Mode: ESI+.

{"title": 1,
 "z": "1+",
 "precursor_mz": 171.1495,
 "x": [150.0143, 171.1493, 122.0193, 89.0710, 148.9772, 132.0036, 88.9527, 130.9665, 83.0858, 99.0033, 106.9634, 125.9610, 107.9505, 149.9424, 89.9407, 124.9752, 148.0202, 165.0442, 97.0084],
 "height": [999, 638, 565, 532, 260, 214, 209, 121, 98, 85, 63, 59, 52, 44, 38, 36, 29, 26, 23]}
Tentative composition C9H19N2O+. This spectrum alone may not be enough to confirm it. Some main peaks are unassigned, so the spectrum may be mixed. Elutes at 204 s.

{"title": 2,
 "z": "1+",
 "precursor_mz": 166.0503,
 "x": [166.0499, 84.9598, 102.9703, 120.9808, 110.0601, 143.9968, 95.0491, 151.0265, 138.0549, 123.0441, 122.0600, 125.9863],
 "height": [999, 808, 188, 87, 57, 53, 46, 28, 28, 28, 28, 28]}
Tentative composition C8H8NO3+. May be an in-source fragment. Elutes at 207 s.

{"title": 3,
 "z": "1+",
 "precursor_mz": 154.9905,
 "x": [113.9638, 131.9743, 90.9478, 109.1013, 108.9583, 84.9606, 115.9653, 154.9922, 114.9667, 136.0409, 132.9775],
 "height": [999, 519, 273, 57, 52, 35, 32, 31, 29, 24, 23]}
Reads as inorganic or metal-containing ion. Confidence 0.80. Elutes at 207 s.

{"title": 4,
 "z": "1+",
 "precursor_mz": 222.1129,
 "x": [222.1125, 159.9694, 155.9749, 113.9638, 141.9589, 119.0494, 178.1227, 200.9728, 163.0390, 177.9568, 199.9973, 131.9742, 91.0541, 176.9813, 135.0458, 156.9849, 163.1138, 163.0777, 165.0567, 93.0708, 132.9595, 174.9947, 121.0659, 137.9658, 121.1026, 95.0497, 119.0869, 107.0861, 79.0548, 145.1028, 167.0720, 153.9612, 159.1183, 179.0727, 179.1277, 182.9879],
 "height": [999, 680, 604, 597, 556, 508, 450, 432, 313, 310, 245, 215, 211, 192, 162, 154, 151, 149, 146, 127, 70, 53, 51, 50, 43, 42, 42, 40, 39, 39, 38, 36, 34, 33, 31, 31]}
Composition C12H16NO3+; not identified further. A better scan would help confirm this. Some main peaks are unassigned, so the spectrum may be mixed. Elutes at 207 s.

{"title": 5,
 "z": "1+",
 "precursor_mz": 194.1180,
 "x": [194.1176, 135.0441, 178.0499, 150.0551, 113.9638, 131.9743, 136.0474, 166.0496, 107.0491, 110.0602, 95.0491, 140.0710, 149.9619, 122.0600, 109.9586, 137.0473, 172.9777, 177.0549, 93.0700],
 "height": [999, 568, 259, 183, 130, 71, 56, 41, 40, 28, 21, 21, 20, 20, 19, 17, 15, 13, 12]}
Ion C11H16NO2+, likely [M+H]+ of C11H15NO2; structure open. Confidence 0.74. Elutes at 209 s.
Peak assignments: 107.0491 = C7H7O+ (loss of C4H9NO); 110.0602 = C6H8NO+ (loss of C5H8O); 135.0441 = C8H7O2+ (loss of C3H9N); 150.0551 = C8H8NO2+ (loss of C3H8); 194.1176 = C11H16NO2+ precursor

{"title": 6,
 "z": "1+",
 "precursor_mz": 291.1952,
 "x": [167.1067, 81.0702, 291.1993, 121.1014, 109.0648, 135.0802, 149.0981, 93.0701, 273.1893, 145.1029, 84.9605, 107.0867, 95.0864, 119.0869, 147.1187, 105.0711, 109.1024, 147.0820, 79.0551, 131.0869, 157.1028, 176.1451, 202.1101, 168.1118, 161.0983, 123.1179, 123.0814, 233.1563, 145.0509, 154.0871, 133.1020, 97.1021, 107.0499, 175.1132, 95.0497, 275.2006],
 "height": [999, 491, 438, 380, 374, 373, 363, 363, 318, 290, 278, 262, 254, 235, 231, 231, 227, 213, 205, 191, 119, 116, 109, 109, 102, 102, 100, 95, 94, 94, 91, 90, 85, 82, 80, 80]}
Composition C18H27O3+; not identified further. Elutes at 210 s.

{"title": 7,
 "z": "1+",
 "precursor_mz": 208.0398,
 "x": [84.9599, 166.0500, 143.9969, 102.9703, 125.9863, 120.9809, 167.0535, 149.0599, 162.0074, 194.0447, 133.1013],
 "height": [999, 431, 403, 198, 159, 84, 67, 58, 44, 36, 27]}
Reads as calcium adduct ion (CaC7H10N3O2+). A better scan would help confirm this. Confidence 0.77. Elutes at 213 s.

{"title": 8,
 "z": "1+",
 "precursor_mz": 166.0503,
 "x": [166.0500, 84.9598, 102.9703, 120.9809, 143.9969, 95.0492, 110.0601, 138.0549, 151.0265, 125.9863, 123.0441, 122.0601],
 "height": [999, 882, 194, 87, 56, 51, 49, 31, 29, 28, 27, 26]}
Reads as calcium adduct ion (CaC2H12N3O3+). Confidence 0.59. Elutes at 213 s.

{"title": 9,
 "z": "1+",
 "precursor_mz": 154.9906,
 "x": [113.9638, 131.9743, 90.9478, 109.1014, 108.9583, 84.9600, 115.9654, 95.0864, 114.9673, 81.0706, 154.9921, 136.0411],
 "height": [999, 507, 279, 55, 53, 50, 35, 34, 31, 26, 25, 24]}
Reads as iron adduct ion (FeC4H7N2O+). Confidence 0.92. Elutes at 213 s.

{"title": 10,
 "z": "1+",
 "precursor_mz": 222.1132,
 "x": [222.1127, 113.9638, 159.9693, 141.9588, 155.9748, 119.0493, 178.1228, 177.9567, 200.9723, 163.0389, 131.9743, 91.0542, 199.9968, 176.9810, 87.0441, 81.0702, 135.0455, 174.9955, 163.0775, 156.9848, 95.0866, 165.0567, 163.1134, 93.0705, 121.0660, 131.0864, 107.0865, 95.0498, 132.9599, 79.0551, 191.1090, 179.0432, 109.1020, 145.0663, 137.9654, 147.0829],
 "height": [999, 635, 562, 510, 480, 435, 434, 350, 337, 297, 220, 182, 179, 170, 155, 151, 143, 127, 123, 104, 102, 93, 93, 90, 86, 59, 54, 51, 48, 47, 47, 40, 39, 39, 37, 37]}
Tentative composition C12H16NO3+. A better scan would help confirm this. Some main peaks are unassigned, so the spectrum may be mixed. Elutes at 213 s.

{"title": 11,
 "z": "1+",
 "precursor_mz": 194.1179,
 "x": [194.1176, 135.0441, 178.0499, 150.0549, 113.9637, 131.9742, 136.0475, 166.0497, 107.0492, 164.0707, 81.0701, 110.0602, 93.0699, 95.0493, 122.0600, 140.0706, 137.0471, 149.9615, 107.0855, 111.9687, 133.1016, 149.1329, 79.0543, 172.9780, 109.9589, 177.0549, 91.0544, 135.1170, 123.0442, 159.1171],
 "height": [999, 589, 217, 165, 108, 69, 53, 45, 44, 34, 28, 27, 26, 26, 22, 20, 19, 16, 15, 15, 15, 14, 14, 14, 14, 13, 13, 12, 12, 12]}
Ion C11H16NO2+, likely [M+H]+ of C11H15NO2; structure open. Confidence 0.73. Elutes at 215 s.
Peak assignments: 81.0701 = C6H9+; 93.0699 = C7H9+; 95.0493 = C6H7O+ (loss of C5H9NO); 107.0492 = C7H7O+ (loss of C4H9NO); 110.0602 = C6H8NO+ (loss of C5H8O); 135.0441 = C8H7O2+ (loss of C3H9N); 150.0549 = C8H8NO2+ (loss of C3H8); 164.0707 = C9H10NO2+ (loss of C2H6); 194.1176 = C11H16NO2+ precursor

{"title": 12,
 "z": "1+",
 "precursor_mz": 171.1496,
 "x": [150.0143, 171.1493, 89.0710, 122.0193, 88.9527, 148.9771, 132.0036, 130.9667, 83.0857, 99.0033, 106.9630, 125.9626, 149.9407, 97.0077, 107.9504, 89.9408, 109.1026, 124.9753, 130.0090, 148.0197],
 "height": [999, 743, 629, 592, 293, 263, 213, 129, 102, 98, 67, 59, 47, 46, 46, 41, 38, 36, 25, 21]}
Tentative composition C9H19N2O+. This spectrum alone may not be enough to confirm it. Some main peaks are unassigned, so the spectrum may be mixed. Elutes at 216 s.

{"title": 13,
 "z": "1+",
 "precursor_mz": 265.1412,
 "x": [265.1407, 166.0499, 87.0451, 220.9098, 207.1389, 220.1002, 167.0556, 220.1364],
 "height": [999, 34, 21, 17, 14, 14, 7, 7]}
Tentative composition C13H22NaO4+. This ion alone may not settle the call. Elutes at 217 s.

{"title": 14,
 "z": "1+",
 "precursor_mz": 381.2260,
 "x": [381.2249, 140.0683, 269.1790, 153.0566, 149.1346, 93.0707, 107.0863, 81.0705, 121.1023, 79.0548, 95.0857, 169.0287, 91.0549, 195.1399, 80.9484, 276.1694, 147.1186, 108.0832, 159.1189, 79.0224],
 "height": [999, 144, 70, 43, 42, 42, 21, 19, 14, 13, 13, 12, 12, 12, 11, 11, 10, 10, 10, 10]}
Low-mass fragments fit 107.0863 C8H11+, 95.0857 C7H11+, 93.0707 C7H9+, 91.0549 C7H7+, 81.0705 C6H9+, 79.0548 C6H7+. Elutes at 217 s.

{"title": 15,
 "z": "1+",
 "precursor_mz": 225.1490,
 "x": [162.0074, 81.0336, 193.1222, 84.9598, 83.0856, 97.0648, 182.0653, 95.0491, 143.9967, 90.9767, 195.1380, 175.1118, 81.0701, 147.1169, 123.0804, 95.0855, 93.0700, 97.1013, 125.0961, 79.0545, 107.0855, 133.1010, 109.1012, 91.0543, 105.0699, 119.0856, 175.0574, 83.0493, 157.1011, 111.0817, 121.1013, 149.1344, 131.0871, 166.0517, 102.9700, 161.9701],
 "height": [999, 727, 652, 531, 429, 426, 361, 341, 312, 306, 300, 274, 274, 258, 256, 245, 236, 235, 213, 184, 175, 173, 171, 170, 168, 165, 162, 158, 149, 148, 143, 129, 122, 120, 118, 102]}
Ion C13H21O3+, likely [M+H]+ of C13H20O3; structure open. Confidence 0.79. Elutes at 218 s.
Ranked candidates for C13H20O3 [M+H]+: methyl 8-(furan-2-yl)octanoate, COC(=O)CCCCCCCc1ccco1 38%; not listed 62%
Peak assignments: 79.0545 = C6H7+; 81.0336 = C5H5O+; 81.0701 = C6H9+; 83.0493 = C5H7O+; 83.0856 = C6H11+; 91.0543 = C7H7+; 93.0700 = C7H9+; 95.0491 = C6H7O+; 95.0855 = C7H11+; 97.0648 = C6H9O+; 97.1013 = C7H13+; 105.0699 = C8H9+; 107.0855 = C8H11+; 109.1012 = C8H13+; 119.0856 = C9H11+; 121.1013 = C9H13+; 123.0804 = C8H11O+; 125.0961 = C8H13O+; 133.1010 = C10H13+ (loss of C3H8O3); 147.1169 = C11H15+ (loss of C2H6O3); 157.1011 = C12H13+ (loss of CH8O3); 175.1118 = C12H15O+ (loss of CH6O2); 193.1222 = C12H17O2+ (loss of CH4O); 195.1380 = C12H19O2+ (loss of CH2O)

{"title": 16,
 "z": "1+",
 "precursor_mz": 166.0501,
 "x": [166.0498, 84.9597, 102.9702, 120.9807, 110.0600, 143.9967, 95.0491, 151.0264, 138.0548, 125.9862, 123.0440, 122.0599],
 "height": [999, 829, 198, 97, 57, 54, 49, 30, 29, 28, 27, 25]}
Reads as calcium adduct ion (CaC2H12N3O3+). Confidence 0.59. Elutes at 219 s.

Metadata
Source: Zea mays with Bacillus subtilis
MS platform: Q-Exactive
Preparation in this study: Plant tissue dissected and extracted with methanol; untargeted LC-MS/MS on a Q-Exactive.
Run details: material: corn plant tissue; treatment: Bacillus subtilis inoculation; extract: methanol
Study: Corn-Bacillus Interaction V
Keywords: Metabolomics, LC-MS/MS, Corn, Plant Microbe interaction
